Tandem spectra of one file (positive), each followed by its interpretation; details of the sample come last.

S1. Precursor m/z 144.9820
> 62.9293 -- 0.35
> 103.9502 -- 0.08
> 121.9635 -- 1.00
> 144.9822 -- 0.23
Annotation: Likely inorganic or metal-containing ion. It comes off at 20.0 min.

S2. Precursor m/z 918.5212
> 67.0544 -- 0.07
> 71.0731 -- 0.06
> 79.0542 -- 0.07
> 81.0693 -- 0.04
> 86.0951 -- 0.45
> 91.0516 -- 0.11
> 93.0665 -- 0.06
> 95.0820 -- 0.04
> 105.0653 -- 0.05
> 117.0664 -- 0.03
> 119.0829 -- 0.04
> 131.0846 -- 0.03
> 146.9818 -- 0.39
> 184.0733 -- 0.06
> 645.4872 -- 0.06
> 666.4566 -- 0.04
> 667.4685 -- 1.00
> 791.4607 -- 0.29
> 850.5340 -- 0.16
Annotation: By mass alone: 105.0653 C3H9N2O2+, 79.0542 C6H7+. It comes off at 20.0 min.

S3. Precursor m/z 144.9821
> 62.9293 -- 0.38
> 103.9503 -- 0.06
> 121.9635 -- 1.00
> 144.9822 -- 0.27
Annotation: Likely inorganic or metal-containing ion. A better scan would help confirm this. It comes off at 20.0 min.

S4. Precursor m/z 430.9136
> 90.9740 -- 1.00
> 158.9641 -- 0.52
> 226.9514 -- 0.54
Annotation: Probably not a sample metabolite as such: salt cluster ion, C6H6O12Na7+. It comes off at 20.0 min.

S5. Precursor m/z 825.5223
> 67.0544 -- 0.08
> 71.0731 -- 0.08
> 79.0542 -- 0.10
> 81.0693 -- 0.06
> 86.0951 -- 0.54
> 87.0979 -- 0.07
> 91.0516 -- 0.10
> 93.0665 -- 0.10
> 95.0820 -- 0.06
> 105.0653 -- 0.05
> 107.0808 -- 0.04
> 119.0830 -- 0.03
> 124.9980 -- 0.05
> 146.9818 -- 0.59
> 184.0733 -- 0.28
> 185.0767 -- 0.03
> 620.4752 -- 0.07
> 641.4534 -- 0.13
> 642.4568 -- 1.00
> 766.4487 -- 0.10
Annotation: Likely the lipid PC 38:8 (C46H76NO8P, [M+Na]+). What was isolated is the M+1 isotope of that ion. It comes off at 20.0 min.

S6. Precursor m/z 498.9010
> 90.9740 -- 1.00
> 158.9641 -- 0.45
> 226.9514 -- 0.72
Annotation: Probably not a sample metabolite as such: salt cluster ion, C7H3O10F6Na6+. It comes off at 20.0 min.

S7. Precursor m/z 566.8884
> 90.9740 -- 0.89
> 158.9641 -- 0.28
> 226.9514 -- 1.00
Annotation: Likely inorganic or metal-containing ion. It comes off at 20.0 min.

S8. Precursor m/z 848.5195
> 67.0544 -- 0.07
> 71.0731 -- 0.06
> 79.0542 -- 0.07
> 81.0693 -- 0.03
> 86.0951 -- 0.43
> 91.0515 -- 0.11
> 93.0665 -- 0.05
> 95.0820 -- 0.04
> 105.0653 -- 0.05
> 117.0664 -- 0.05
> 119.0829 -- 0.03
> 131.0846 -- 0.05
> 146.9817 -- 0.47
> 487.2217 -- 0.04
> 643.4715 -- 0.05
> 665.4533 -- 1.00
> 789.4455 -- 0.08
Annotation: Likely formula C48H76NO8P ([M+Na]+, ion C48H76NNaO8P+). Likely class: Glycerophospholipids. It comes off at 20.0 min.

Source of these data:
Organism or sample type: Caenorhabditis elegans
Acquired on: Q Exactive HF
Method: positive ion mode
Genotype: cest-33 mutant
Material: worm body (endo-metabolome)
Title: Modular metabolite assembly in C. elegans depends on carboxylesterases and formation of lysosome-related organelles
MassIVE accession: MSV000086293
